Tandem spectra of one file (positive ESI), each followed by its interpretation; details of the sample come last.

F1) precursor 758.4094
- (111.058,152)
- (217.089,193)
- (227.102,202)
- (246.139,159)
- (338.400,190)
- (344.182,999)
- (345.179,360)
- (416.235,150)
- (544.285,202)
- (588.302,648)
- (622.029,156)
- (659.337,168) (C32H47N6O9+ (loss of C5H9NO))
- (707.941,143)
- (758.401,156) (precursor)
Result: Ion C37H56N7O10+, likely [M+H]+ of C37H55N7O10; structure open. This scan alone may not settle the call. Retention time: 3.9 min.
Possible structures for C37H55N7O10 [M+H]+ (probability): 0.18 CC(NC(=O)C(N)C(C)C)C(=O)N1CCCC1C(=O)NC(Cc1ccccc1)C(=O)N1CCCC1C(=O)NC(CCC(=O)O)C(=O)NC(C(=O)O)C(C)C (in silico); 0.82 not listed

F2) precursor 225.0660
- (120.915,76)
- (128.049,94) (C9H6N+ (loss of C4H3NO2))
- (152.050,159) (C11H6N+ (loss of C2H3NO2))
- (152.085,78)
- (153.044,147)
- (170.059,161) (C11H8NO+ (loss of C2HNO))
- (171.054,130)
- (179.061,999) (C12H7N2+ (loss of CH2O2))
- (180.065,420)
- (181.078,80)
- (197.071,134) (C12H9N2O+ (loss of CO))
- (207.053,223)
- (208.065,142)
- (225.065,114) (precursor)
Result: Tentatively phenazine-1-carboxylic acid, O=C(O)c1cccc2nc3ccccc3nc12 (C13H8N2O2, [M+H]+). Retention time: 4.8 min.
Possible structures for C13H8N2O2 [M+H]+ (probability): 0.56 phenazine-1-carboxylic acid, O=C(O)c1cccc2nc3ccccc3nc12; 0.04 phenazine-2-carboxylic acid, O=C(O)c1ccc2nc3ccccc3nc2c1; 0.40 not listed

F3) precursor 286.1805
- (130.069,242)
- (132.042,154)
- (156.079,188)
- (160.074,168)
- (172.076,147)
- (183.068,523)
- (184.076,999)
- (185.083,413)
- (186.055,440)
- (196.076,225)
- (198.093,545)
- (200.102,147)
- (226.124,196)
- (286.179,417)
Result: Tentative formulas, best first: C18H24NO2+ (62% of fragment height). If right, neutral C18H23NO2, [M+H]+. If C18H24NO2+: fragments: 226.124 C15H16NO+, 198.093 C13H12NO+, 186.055 C11H8NO2+, 184.076 C12H10NO+, 172.076 C11H10NO+. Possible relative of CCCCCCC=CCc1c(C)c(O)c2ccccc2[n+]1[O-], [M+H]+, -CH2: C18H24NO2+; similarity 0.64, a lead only. Retention time: 6.1 min.

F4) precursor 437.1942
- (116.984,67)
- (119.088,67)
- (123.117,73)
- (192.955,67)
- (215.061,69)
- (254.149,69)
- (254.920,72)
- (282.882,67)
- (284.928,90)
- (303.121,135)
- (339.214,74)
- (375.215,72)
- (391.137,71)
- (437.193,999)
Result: Ion formula probably C24H30NaO6+. This scan alone may not settle the call. Retention time: 6.1 min.

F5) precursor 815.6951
- (167.949,103)
- (184.073,999) (C5H15NO4P+)
- (185.075,116)
- (193.115,122)
- (229.104,114)
- (337.114,89)
- (451.227,122)
- (596.218,105)
- (606.616,114) (C40H80NO2+)
- (635.620,134) (C44H79N2+ (loss of C3H17O6P))
- (675.641,176)
- (682.979,95)
- (729.787,108)
- (777.908,105)
Result: Ion C47H96N2O6P+, likely [M+H]+ of C47H95N2O6P; structure open. This scan alone may not settle the call. Retention time: 6.9 min.

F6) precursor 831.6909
- (61.914,113)
- (124.990,95)
- (168.067,100)
- (184.072,999) (C5H15NO4P+)
- (185.074,175)
- (226.952,132)
- (293.303,113)
- (313.962,91)
- (576.496,93)
- (605.553,93) (C39H73O4+)
- (644.016,110)
- (767.012,111)
- (813.696,97)
- (813.766,102)
Result: Ion formula probably C47H96N2O7P+. Retention time: 7.0 min.

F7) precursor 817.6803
- (80.947,90)
- (98.985,95) (H4O4P+)
- (120.941,95)
- (183.080,138) (C13H11O+)
- (184.074,999)
- (185.080,196)
- (197.071,88)
- (308.292,117) (C20H38NO+)
- (356.258,103)
- (439.798,90)
- (474.169,88)
- (675.624,112)
- (702.877,85)
- (760.464,122)
Result: Likely the lipid PC O-38:2 (C46H90NO7P, [M+NH4]+). Retention time: 7.0 min.

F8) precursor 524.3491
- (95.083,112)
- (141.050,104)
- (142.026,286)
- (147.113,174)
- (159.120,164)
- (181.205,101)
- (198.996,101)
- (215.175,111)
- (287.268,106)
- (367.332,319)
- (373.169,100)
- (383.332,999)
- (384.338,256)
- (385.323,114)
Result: Mass differences fit C2H8NO4P to 383.332. Retention time: 7.0 min.

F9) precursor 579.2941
- (102.066,170)
- (124.083,142)
- (128.067,155)
- (216.972,125)
- (223.025,120) (C10H7O6+)
- (224.024,129)
- (255.155,120) (C12H24NaO4+)
- (301.142,999)
- (302.151,315)
- (303.121,146)
- (368.042,149)
- (414.243,144)
- (436.017,127)
- (518.285,133)
Result: Ion formula probably C32H44NaO8+. This scan alone may not settle the call. Retention time: 7.4 min.

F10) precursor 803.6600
- (104.111,69)
- (124.997,109) (C4HN2O3+)
- (144.079,51)
- (155.184,67)
- (168.065,46) (C8H10NO3+)
- (184.074,999) (C5H15NO4P+)
- (186.078,47)
- (256.822,58)
- (264.265,58)
- (552.997,48)
- (648.621,55)
- (661.607,123)
- (742.548,64)
- (803.656,70) (precursor)
Result: A weak lead: SM 40:1;O3, C45H91N2O7P, [M+H]+. Retention time: 8.1 min.

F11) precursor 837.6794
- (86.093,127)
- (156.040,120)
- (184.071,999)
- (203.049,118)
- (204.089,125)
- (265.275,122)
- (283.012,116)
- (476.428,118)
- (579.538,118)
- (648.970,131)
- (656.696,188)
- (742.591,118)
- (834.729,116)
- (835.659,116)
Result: Ion formula probably C47H95N2NaO6P+. Another ion of the same compound would help confirm this. Retention time: 8.2 min.

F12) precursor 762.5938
- (55.036,106)
- (86.100,127)
- (164.918,110)
- (184.074,999) (C5H15NO4P+)
- (185.077,241)
- (204.891,108)
- (285.123,116) (C14H22O4P+)
- (369.259,123) (C28H33+)
- (408.253,100)
- (409.261,108)
- (420.216,98)
- (447.002,131)
- (520.505,104) (C34H66NO2+)
- (723.507,102)
Result: Ion C42H85NO8P+, likely [M+H]+ of C42H84NO8P; structure open. Class: Glycerophospholipids. This scan alone may not settle the call. Retention time: 8.2 min.

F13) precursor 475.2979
- (77.038,61) (C6H5+)
- (168.943,80)
- (175.017,89)
- (215.257,65)
- (251.048,999)
- (252.050,387)
- (292.097,67)
- (307.109,687) (C16H20O4P+ (loss of C12H24))
- (307.144,121) (C17H24O3P+ (loss of C11H20O))
- (308.114,169)
- (363.173,651) (C20H28O4P+ (loss of C8H16))
- (364.176,72)
- (381.185,77)
- (419.232,96) (C24H36O4P+ (loss of C4H8))
Result: Tentatively bis(2,4-ditert-butylphenyl) hydrogen phosphate, CC(C)(C)c1ccc(OP(=O)(O)Oc2ccc(C(C)(C)C)cc2C(C)(C)C)c(C(C)(C)C)c1 (C28H43O4P, [M+H]+). Class: Organic phosphoric acids and derivatives. Retention time: 8.2 min.
Possible structures for C28H43O4P [M+H]+ (probability): 0.66 bis(2,4-ditert-butylphenyl) hydrogen phosphate, CC(C)(C)c1ccc(OP(=O)(O)Oc2ccc(C(C)(C)C)cc2C(C)(C)C)c(C(C)(C)C)c1; 0.34 not listed

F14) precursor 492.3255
- (62.995,189)
- (98.113,145)
- (184.072,110) (C7H10N3O3+)
- (251.048,528)
- (305.094,110)
- (307.109,572) (C18H15N2O3+ (loss of C12H27N))
- (307.160,165)
- (363.172,999) (C22H23N2O3+ (loss of C8H19N))
- (364.178,216)
- (365.275,158)
- (392.972,108)
- (419.233,574) (C26H31N2O3+ (loss of C4H11N))
- (460.263,154)
- (489.372,125)
Result: Ion formula probably C30H42N3O3+. This scan alone may not settle the call. Retention time: 8.2 min.

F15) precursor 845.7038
- (65.885,95)
- (87.042,87)
- (121.099,84)
- (130.154,85)
- (145.082,85)
- (168.068,93)
- (184.074,999) (C5H15NO4P+)
- (219.221,115)
- (262.266,111)
- (519.246,85)
- (661.627,166)
- (807.993,110)
- (843.689,107)
- (845.705,171) (precursor)
Result: A weak lead: PC O-40:2, C48H94NO7P, [M+NH4]+. This scan alone may not settle the call. Retention time: 8.3 min.

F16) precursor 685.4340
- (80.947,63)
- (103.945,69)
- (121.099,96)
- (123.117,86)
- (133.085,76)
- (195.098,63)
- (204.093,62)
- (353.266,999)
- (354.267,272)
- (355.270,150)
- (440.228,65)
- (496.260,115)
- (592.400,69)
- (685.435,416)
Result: Ion formula probably C42H63NaO4P+. Another ion of the same compound would help confirm this. Retention time: 8.4 min.

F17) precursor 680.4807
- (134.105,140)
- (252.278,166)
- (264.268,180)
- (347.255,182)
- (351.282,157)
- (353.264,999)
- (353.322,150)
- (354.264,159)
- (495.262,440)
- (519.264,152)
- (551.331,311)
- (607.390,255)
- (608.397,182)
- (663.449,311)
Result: Ion formula probably C42H67NO4P+. This scan alone may not settle the call. Retention time: 8.4 min.

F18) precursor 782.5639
- (115.072,119)
- (124.088,130)
- (184.073,999) (C5H15NO4P+)
- (188.986,154)
- (208.016,114) (C9H7NO3P+)
- (264.272,121)
- (283.263,121) (C18H35O2+)
- (287.768,123)
- (290.079,137) (C11H17NO6P+)
- (340.330,140)
- (344.154,165)
- (357.784,116)
- (382.427,114)
- (666.478,224)
Result: Ion formula probably C44H81NO8P+. This scan alone may not settle the call. Retention time: 8.7 min.

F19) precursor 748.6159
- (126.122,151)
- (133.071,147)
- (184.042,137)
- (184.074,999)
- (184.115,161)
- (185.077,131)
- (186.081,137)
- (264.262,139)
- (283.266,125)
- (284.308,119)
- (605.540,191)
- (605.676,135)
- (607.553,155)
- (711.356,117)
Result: Ion formula probably C42H87NO7P+. This scan alone may not settle the call. Retention time: 9.1 min.

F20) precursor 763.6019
- (104.107,67) (C5H14NO+)
- (116.995,79)
- (183.907,66)
- (184.073,999) (C5H15NO4P+)
- (185.074,119)
- (193.154,74) (C8H21N2O3+)
- (203.134,74)
- (242.281,68)
- (248.860,76)
- (476.914,64)
- (565.298,67)
- (602.335,70)
- (623.513,72)
- (623.595,72)
Result: A weak lead: PC 33:1, C41H80NO8P, [M+NH4]+. This scan alone may not settle the call. Retention time: 9.1 min.

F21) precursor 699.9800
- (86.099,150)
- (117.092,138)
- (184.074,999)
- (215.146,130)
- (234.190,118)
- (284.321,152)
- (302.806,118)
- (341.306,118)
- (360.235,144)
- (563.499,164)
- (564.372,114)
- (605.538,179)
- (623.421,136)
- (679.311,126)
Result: Small ions: 117.092 C6H13O2+. Retention time: 9.2 min.

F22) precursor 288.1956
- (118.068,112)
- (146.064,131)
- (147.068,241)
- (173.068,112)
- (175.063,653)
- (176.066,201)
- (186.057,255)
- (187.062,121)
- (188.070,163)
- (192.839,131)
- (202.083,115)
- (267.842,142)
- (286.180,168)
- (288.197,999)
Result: Ion formula C18H26NO2+; adduct and structure open. Retention time: 9.3 min.

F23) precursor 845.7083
- (131.954,57)
- (132.000,57)
- (183.183,64)
- (184.074,999) (C5H15NO4P+)
- (185.072,104)
- (200.122,84)
- (203.123,67)
- (265.155,56)
- (265.271,59)
- (305.978,81)
- (321.831,56)
- (535.289,60)
- (661.614,206)
- (662.608,66) (C42H80NO4+ (loss of C6H18NO3P))
Result: A weak lead: PC O-40:2, C48H94NO7P, [M+NH4]+. Retention time: 9.4 min.

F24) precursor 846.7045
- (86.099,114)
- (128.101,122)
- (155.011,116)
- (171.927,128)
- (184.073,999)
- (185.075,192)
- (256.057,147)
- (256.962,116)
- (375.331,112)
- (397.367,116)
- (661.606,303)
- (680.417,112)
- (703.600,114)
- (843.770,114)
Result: Ion formula probably C47H97N3O7P+. Another ion of the same compound would help confirm this. Retention time: 9.5 min.

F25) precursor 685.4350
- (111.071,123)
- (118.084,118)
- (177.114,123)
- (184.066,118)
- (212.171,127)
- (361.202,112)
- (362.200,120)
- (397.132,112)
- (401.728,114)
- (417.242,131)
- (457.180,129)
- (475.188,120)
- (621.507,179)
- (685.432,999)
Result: Ion formula C42H63NaO4P+; adduct and structure open. Another ion of the same compound would help confirm this. Retention time: 9.5 min.

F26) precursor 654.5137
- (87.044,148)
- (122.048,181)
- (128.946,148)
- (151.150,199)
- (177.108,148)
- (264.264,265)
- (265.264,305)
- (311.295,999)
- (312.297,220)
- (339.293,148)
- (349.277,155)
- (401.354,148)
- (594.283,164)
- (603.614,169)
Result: Ion formula probably C34H72NO10+. This scan alone may not settle the call. Some main peaks are unassigned, so the spectrum may be mixed. Retention time: 9.5 min.

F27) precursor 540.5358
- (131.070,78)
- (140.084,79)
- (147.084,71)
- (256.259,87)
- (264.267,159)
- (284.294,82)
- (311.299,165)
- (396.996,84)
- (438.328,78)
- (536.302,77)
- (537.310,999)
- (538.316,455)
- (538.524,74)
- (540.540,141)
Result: Ion formula probably C34H70NO3+. Some main peaks are unassigned, so the spectrum may be mixed. Retention time: 9.5 min.

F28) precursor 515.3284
- (197.034,95)
- (256.262,64)
- (257.264,65)
- (271.114,80) (C20H15O+)
- (283.264,175)
- (291.080,226) (C15H16O4P+)
- (292.078,118)
- (347.140,672) (C19H24O4P+ (loss of C12H24))
- (348.142,230)
- (403.204,999) (C23H32O4P+ (loss of C8H16))
- (404.205,261)
- (405.213,87)
- (459.265,187) (C27H40O4P+ (loss of C4H8))
- (460.265,134)
Result: Ion C31H48O4P+, likely [M+H]+ of C31H47O4P; structure open. Retention time: 9.6 min.
Possible structures for C31H47O4P [M+H]+ (probability): 0.06 CC(=O)CP(=O)(Oc1ccc(C(C)(C)C)cc1C(C)(C)C)Oc1ccc(C(C)(C)C)cc1C(C)(C)C (in silico); 0.06 CC(C)(C)c1cc2c(c(C(C)(C)C)c1)OP(=O)(O)Oc1c(cc(C(C)(C)C)cc1C(C)(C)C)CCC2; 0.88 not listed

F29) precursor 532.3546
- (105.071,71) (C8H9+)
- (264.271,121) (C18H34N+)
- (291.081,163)
- (347.140,526) (C21H19N2O3+ (loss of C12H27N))
- (348.146,107)
- (403.203,999) (C25H27N2O3+ (loss of C8H19N))
- (404.211,348)
- (405.238,74)
- (443.249,68)
- (459.264,599) (C29H35N2O3+ (loss of C4H11N))
- (460.267,352)
- (515.325,182) (C33H43N2O3+ (loss of NH3))
- (516.338,117)
- (517.333,100)
Result: Ion formula probably C33H46N3O3+. This scan alone may not settle the call. Retention time: 9.6 min.

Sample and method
Species named by the depositors: Homo sapiens
MS platform: maXis
Preparation in this study: Isolates cultured in artificial sputum medium in multiwell plates, extracted and analysed by LC-MS/MS on a maXis qTOF.
Study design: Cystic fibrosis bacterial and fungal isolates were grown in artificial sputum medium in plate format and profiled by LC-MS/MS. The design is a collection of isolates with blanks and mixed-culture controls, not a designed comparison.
Medium: artificial sputum medium
Material: culture
Study: CF Strains ASM Media
Tags: Cystic Fibrosis, isolates, pathogen
